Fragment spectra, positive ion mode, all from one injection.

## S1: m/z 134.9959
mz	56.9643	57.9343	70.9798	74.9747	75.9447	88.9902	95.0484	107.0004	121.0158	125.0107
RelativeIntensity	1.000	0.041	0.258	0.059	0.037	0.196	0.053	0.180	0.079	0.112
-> Likely calcium adduct ion: CaC2H7O4+. Estimated probability 0.93. Observed at 924 s.

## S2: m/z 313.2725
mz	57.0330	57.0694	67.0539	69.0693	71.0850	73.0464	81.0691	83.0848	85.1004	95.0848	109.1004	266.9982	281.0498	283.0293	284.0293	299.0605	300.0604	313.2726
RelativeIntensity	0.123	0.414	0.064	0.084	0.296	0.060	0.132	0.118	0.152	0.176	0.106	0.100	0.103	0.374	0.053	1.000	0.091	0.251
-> Small ions: 109.1004 C8H13+, 95.0848 C7H11+, 85.1004 C6H13+, 83.0848 C6H11+, 81.0691 C6H9+, 71.0850 C5H11+, 69.0693 C5H9+, 67.0539 C5H7+, 57.0694 C4H9+, 57.0330 C3H5O+. Observed at 924 s.

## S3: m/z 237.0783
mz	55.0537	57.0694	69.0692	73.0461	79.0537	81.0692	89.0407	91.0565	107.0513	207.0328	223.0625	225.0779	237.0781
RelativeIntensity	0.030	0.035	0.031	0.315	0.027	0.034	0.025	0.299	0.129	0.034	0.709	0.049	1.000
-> Reads as siloxane background ion. Estimated probability 0.95. Observed at 924 s.

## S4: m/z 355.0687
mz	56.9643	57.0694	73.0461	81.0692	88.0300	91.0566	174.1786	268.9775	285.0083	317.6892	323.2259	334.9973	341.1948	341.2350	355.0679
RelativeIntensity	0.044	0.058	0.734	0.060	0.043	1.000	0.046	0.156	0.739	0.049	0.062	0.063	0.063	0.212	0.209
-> Reads as metal adduct ion. Estimated probability 0.97. Observed at 924 s.

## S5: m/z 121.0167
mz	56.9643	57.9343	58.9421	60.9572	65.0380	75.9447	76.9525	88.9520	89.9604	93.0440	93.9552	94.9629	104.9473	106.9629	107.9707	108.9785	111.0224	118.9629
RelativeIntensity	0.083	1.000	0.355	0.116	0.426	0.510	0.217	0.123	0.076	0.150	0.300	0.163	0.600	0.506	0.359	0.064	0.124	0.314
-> Reads as inorganic or metal-containing ion. Estimated probability 0.80. Observed at 925 s.

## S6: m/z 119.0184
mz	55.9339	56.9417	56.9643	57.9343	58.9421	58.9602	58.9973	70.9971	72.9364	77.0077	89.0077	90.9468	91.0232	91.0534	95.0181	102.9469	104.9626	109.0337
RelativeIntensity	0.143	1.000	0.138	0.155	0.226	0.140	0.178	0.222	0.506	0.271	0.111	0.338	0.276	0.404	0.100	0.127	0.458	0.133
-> Reads as inorganic or metal-containing ion. This scan alone may not settle the call. Estimated probability 0.78. Observed at 925 s.

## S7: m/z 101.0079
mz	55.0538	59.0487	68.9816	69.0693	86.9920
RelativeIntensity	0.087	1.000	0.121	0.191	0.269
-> Likely magnesium adduct ion: MgC2H5O3+. This scan alone may not settle the call. Estimated probability 0.95. Observed at 925 s.

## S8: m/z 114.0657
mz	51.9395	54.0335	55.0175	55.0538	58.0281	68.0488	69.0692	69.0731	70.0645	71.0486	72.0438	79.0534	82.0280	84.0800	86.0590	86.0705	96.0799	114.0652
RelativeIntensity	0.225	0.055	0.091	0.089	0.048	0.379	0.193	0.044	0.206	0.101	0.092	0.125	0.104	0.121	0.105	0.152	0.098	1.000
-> Likely formula C4H7N3O ([M+H]+, ion C4H8N3O+). Observed at 925 s.

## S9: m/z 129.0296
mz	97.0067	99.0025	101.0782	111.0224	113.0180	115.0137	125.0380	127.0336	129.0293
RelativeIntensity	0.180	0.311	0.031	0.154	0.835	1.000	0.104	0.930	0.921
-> Likely magnesium adduct ion: MgC6H5N2+. Estimated probability 0.94. Observed at 926 s.

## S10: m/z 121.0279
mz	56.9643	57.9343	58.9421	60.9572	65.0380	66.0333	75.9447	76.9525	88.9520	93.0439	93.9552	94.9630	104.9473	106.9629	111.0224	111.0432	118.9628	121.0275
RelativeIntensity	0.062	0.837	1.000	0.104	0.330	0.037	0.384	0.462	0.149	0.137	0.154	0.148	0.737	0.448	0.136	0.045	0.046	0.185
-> Best ion formula, uncertain: C7H5O2+. Some main peaks are unassigned, so the spectrum may be mixed. Observed at 926 s.

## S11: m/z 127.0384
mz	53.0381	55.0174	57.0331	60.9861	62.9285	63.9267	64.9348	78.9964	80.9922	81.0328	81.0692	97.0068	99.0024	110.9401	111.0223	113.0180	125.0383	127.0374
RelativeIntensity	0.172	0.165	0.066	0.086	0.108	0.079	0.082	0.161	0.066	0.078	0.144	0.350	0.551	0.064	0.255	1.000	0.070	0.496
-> Best ion formula, uncertain: C6H7O3+. Some main peaks are unassigned, so the spectrum may be mixed. Observed at 926 s.

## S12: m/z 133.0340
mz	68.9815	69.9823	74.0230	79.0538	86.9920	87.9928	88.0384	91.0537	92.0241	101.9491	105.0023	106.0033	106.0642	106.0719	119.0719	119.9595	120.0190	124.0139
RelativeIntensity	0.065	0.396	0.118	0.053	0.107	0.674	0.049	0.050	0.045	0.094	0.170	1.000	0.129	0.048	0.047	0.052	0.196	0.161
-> Likely magnesium adduct ion: MgC3H9O4+. This scan alone may not settle the call. Estimated probability 0.95. Observed at 926 s.

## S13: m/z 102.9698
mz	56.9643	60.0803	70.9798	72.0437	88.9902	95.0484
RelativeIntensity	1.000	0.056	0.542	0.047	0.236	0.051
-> Likely calcium adduct ion: CaCH3O3+. Estimated probability 0.91. Observed at 926 s.

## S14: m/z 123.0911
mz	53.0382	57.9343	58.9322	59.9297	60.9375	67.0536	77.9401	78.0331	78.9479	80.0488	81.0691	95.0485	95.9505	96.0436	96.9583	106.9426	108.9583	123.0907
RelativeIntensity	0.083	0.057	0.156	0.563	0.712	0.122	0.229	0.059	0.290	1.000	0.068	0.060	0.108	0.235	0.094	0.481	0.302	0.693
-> Best ion formula, uncertain: C7H11N2+. This spectrum alone may not be enough to confirm it. Observed at 926 s.

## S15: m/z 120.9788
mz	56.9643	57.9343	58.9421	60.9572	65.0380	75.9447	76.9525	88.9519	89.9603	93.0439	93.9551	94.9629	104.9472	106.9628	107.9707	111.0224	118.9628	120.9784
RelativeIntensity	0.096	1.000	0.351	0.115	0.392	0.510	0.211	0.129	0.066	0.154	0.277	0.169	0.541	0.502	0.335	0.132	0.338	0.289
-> Reads as inorganic or metal-containing ion. Estimated probability 0.80. Observed at 927 s.

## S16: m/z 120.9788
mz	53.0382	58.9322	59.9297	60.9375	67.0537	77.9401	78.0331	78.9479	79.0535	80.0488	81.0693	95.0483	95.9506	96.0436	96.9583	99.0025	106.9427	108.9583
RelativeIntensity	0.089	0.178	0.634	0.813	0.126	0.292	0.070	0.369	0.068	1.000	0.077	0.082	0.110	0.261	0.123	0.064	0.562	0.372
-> Reads as inorganic or metal-containing ion. This scan alone may not settle the call. Estimated probability 0.78. Observed at 927 s.

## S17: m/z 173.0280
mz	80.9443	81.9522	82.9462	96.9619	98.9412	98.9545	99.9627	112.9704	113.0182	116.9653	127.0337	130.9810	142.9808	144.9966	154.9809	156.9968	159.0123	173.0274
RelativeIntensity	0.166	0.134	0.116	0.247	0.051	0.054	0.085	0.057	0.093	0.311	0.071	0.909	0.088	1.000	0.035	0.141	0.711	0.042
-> Reads as inorganic or metal-containing ion. This scan alone may not settle the call. Estimated probability 0.78. Observed at 927 s.

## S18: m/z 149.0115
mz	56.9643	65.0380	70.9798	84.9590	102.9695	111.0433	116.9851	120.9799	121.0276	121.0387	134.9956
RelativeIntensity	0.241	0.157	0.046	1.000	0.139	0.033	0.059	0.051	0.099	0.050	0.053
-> Likely calcium adduct ion: CaC3H9O4+. This scan alone may not settle the call. Estimated probability 0.94. Observed at 929 s.

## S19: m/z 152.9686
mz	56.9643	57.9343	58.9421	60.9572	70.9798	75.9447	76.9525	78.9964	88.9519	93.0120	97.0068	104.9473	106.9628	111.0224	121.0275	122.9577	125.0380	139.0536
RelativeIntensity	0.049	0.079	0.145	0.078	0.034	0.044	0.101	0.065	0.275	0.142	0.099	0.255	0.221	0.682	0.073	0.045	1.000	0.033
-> Precursor loses CH2O2 to 106.9628, CH2O2 + H2O to 88.9519. Observed at 929 s.

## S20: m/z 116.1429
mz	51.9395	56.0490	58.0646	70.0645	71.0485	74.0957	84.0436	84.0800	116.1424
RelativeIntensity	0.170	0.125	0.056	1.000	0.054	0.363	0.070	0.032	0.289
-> Best ion formula, uncertain: C7H18N+. Some main peaks are unassigned, so the spectrum may be mixed. Observed at 930 s.

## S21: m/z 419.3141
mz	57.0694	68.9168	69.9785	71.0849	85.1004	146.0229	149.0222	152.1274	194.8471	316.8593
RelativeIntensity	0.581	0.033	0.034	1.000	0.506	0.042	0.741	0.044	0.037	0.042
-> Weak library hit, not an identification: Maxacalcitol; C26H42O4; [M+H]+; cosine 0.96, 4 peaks. Formula candidates: C26H43O4+ (74% of fragment height). Top candidate: [M+H]+ of C26H42O4. Under C26H43O4+: main product ions: 149.0222 C8H5O3+, 85.1004 C6H13+, 71.0849 C5H11+, 57.0694 C4H9+. Observed at 932 s.

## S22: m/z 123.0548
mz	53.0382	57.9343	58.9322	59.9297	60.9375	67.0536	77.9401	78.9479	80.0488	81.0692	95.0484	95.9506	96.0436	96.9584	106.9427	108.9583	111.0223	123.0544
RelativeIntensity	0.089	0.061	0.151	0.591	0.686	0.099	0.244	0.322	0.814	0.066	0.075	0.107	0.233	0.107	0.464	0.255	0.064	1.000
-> Best ion formula, uncertain: C6H7N2O+. This spectrum alone may not be enough to confirm it. Observed at 933 s.

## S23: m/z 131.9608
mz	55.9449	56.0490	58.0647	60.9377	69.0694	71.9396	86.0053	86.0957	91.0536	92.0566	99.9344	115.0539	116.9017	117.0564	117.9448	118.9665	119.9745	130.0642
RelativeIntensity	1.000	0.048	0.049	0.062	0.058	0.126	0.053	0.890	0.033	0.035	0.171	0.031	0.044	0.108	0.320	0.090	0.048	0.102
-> Reads as inorganic or metal-containing ion. Estimated probability 0.80. Observed at 933 s.

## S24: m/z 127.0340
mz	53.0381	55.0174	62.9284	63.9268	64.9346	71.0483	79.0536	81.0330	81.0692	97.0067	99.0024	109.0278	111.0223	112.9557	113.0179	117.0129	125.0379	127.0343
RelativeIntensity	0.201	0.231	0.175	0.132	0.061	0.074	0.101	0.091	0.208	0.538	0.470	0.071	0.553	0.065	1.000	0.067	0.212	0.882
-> Precursor loses C2H4 to 99.0024. Observed at 934 s.

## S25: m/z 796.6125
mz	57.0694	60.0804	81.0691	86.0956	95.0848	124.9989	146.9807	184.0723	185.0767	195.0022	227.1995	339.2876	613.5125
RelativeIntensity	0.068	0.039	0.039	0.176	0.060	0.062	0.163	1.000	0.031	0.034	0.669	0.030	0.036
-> Small ions: 95.0848 C7H11+, 86.0956 C5H12N+, 57.0694 C4H9+. Observed at 934 s.

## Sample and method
Instrument: Orbitrap Fusion Lumos
Study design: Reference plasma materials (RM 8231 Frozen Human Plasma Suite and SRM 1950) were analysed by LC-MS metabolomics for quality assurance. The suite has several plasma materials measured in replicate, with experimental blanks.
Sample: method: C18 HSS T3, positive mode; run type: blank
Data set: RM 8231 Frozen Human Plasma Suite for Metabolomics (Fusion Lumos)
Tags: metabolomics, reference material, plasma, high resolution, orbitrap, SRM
